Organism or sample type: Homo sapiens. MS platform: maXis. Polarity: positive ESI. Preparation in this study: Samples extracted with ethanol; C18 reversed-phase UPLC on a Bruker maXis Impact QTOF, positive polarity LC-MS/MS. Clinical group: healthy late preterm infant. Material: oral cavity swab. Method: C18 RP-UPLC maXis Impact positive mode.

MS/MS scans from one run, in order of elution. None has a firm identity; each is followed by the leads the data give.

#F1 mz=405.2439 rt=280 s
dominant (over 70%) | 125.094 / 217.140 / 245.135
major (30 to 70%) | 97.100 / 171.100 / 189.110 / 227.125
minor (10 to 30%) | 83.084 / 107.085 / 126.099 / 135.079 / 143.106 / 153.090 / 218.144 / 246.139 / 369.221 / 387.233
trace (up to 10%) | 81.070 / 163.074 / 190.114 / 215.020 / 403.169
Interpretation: Composition C20H37O8+; not identified further.

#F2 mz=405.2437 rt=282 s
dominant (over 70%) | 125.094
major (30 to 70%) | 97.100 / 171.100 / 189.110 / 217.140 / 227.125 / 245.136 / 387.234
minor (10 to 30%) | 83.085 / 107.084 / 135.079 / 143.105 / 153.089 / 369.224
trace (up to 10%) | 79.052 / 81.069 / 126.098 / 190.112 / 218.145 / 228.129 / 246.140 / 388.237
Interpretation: Tentative composition C20H37O8+.
Fragment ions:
- 79.052 = C6H7+
- 81.069 = C6H9+
- 83.085 = C6H11+
- 97.100 = C7H13+
- 107.084 = C8H11+
- 125.094 = C8H13O+
- 135.079 = C9H11O+
- 143.105 = C8H15O2+
- 171.100 = C9H15O3+
- 189.110 = C9H17O4+
- 245.136 = C12H21O5+ (C8H16O3 lost)
- 369.224 = C20H33O6+ (2 H2O lost)
- 387.234 = C20H35O7+ (H2O lost)

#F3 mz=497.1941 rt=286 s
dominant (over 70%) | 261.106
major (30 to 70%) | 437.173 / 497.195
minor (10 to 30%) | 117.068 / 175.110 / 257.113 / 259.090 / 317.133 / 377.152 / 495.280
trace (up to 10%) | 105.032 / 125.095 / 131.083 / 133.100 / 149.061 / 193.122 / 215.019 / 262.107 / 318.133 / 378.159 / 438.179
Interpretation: Tentative composition C22H34NaO11+. A better scan would help confirm this. Much of the strong signal is not assigned to this ion.

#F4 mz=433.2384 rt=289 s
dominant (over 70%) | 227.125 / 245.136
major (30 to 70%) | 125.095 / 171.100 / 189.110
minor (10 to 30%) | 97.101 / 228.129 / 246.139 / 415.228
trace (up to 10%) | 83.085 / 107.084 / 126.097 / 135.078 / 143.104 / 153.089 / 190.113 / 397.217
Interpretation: Tentative composition C21H37O9+.
Fragment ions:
- 83.085 = C6H11+
- 97.101 = C7H13+
- 107.084 = C8H11+
- 125.095 = C8H13O+
- 135.078 = C9H11O+
- 153.089 = C9H13O2+
- 171.100 = C9H15O3+
- 189.110 = C9H17O4+
- 227.125 = C12H19O4+
- 245.136 = C12H21O5+ (C9H16O4 lost)
- 397.217 = C21H33O7+ (2 H2O lost)
- 415.228 = C21H35O8+ (H2O lost)

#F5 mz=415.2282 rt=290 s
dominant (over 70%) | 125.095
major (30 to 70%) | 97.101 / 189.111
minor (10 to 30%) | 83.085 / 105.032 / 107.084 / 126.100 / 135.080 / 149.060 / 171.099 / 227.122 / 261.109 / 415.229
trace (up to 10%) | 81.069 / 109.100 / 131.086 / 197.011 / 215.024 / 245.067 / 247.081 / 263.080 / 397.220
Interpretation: Tentative composition C21H35O8+. A better scan would help confirm this.
Fragment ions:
- 81.069 = C6H9+
- 83.085 = C6H11+
- 97.101 = C7H13+
- 105.032 = C7H5O+
- 107.084 = C8H11+
- 109.100 = C8H13+
- 125.095 = C8H13O+
- 131.086 = C10H11+
- 135.080 = C9H11O+
- 149.060 = C9H9O2+
- 189.111 = C9H17O4+
- 245.067 = C10H13O7+ (C11H22O lost)
- 247.081 = C10H15O7+ (C11H20O lost)
- 397.220 = C21H33O7+ (H2O lost)
- 415.229 = C21H35O8+ (precursor)

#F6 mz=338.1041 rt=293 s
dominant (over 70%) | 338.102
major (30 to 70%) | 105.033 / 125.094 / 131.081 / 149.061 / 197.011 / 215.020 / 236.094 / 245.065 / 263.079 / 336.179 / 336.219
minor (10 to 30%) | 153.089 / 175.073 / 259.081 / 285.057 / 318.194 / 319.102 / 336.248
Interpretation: Tentative composition C18H18NaO5+. What was isolated is the M+1 isotope of that ion.

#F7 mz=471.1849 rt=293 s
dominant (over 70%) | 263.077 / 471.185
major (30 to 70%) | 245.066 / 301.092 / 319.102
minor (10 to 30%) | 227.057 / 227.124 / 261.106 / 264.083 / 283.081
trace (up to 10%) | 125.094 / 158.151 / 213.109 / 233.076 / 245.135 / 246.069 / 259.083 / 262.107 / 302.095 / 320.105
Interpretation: No annotation.

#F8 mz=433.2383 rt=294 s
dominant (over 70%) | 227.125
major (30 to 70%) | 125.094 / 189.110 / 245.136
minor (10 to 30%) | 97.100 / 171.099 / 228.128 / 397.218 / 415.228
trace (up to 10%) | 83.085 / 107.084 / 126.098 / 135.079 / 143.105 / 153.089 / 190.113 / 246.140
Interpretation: Tentative composition C21H37O9+.
Fragment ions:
- 83.085 = C6H11+
- 97.100 = C7H13+
- 107.084 = C8H11+
- 125.094 = C8H13O+
- 135.079 = C9H11O+
- 143.105 = C8H15O2+
- 153.089 = C9H13O2+
- 189.110 = C9H17O4+
- 227.125 = C12H19O4+
- 245.136 = C12H21O5+ (C9H16O4 lost)
- 397.218 = C21H33O7+ (2 H2O lost)
- 415.228 = C21H35O8+ (H2O lost)

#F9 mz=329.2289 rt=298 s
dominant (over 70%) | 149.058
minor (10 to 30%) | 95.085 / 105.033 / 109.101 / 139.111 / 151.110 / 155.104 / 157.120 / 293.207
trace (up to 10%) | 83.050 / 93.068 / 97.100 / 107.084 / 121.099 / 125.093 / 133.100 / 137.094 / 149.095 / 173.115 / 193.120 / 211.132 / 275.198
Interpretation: A weak lead: FA 18:2;O3, C18H32O5, [M+H]+.
Fragment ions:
- 83.050 = C5H7O+
- 93.068 = C7H9+
- 95.085 = C7H11+
- 97.100 = C7H13+
- 105.033 = C7H5O+
- 107.084 = C8H11+
- 109.101 = C8H13+
- 121.099 = C9H13+
- 133.100 = C10H13+ (C8H20O5 lost)
- 137.094 = C9H13O+ (C9H20O4 lost)
- 139.111 = C9H15O+ (C9H18O4 lost)
- 149.058 = C9H9O2+ (C9H24O3 lost)
- 149.095 = C10H13O+ (C8H20O4 lost)
- 151.110 = C10H15O+ (C8H18O4 lost)
- 157.120 = C9H17O2+ (C9H16O3 lost)
- 211.132 = C12H19O3+ (C6H14O2 lost)
- 275.198 = C18H27O2+ (3 H2O lost)

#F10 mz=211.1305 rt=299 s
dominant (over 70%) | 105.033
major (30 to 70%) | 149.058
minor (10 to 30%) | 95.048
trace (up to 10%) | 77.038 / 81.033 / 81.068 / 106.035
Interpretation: Tentative composition C12H19O3+. A better scan would help confirm this.
Fragment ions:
- 77.038 = C6H5+ (C6H14O3 lost)
- 81.033 = C5H5O+ (C7H14O2 lost)
- 95.048 = C6H7O+ (C6H12O2 lost)
- 105.033 = C7H5O+ (C5H14O2 lost)
- 149.058 = C9H9O2+ (C3H10O lost)

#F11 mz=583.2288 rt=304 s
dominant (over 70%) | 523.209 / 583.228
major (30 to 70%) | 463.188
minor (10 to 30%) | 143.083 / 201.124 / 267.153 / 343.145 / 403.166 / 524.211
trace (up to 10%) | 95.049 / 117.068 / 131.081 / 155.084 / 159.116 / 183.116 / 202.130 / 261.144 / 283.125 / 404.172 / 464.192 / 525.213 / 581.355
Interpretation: Ion C26H40NaO13+, likely [M+Na]+ of C26H40O13; structure open.
Fragment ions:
- 95.049 = C6H7O+
- 201.124 = C12H18NaO+
- 261.144 = C14H22NaO3+
- 463.188 = C22H32NaO9+ (C4H8O4 lost)
- 523.209 = C24H36NaO11+ (C2H4O2 lost)

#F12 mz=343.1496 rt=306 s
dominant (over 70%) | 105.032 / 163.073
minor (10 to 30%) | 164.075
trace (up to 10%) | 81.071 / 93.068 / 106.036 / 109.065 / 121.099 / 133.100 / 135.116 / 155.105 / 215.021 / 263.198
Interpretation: Tentative composition C18H24NaO5+. Possibly formed in the source.
Fragment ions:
- 81.071 = C6H9+
- 109.065 = C7H9O+
- 163.073 = C8H12NaO2+ (C10H12O3 lost)

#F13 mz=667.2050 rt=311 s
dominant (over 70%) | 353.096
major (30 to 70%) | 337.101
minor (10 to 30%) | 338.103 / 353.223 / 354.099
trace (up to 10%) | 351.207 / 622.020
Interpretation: Ranked ion formulas (unconfirmed): C27H39O19+, score 0.18; C34H35O14+, score 0.12.

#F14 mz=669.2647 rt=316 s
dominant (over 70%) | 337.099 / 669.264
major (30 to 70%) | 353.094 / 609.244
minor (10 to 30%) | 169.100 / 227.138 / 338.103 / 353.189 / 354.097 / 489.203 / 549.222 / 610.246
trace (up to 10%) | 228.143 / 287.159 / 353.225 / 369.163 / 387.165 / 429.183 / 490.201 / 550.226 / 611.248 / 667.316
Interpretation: Mass differences fit C2H4O2 to 609.244, C6H12O6 to 489.203.

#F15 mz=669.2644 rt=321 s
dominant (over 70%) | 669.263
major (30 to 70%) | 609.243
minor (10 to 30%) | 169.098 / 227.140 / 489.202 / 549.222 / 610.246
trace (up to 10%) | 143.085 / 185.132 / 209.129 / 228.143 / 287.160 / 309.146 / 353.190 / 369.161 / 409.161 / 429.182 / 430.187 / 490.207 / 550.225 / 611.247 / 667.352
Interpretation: Mass differences fit C2H4O2 to 609.243, C6H12O6 to 489.202.

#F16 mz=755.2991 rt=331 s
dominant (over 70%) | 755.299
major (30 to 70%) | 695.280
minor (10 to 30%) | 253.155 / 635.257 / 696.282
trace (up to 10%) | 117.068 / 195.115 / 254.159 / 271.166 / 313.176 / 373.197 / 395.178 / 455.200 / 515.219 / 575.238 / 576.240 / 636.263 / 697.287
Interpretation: Mass differences fit C2H4O2 to 695.280, C6H12O6 to 575.238.

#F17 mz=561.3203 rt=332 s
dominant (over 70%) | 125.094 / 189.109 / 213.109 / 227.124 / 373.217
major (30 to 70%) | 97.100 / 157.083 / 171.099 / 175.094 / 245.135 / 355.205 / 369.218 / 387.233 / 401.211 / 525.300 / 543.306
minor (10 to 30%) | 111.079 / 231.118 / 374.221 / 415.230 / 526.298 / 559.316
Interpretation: Mass differences fit H2O to 543.306, 2 H2O to 525.300. By mass alone: 97.100 C7H13+.

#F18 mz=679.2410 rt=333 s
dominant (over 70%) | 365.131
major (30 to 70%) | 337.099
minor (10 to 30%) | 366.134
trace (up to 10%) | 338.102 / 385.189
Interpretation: Ranked ion formulas (unconfirmed): C36H39O13+, score 0.27.

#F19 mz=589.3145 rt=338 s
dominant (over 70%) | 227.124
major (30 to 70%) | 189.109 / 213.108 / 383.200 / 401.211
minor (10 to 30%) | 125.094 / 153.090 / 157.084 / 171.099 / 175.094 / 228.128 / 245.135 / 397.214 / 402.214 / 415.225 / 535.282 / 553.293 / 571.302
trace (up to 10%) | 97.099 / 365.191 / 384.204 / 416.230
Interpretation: Mass differences fit H2O to 571.302, 2 H2O to 553.293, 3 H2O to 535.282. By mass alone: 97.099 C7H13+.

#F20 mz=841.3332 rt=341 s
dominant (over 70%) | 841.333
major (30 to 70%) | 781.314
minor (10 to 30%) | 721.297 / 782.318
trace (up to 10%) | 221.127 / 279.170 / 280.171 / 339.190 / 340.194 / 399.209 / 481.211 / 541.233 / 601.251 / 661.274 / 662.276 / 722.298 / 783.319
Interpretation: Mass differences fit C2H4O2 to 781.314, C6H12O6 to 661.274.

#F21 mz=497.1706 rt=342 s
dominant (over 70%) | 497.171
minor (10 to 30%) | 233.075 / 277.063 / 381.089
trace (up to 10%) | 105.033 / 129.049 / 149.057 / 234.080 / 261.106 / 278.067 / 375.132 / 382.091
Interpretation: Tentative composition C23H29O12+. The call may need more than this one scan.

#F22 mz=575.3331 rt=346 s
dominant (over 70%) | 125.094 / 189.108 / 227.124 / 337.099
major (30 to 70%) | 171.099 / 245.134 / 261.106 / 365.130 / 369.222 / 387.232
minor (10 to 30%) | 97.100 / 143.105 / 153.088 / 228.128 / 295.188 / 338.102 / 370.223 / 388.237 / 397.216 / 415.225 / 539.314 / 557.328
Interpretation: Mass differences fit 2 H2O to 539.314. By mass alone: 97.100 C7H13+.
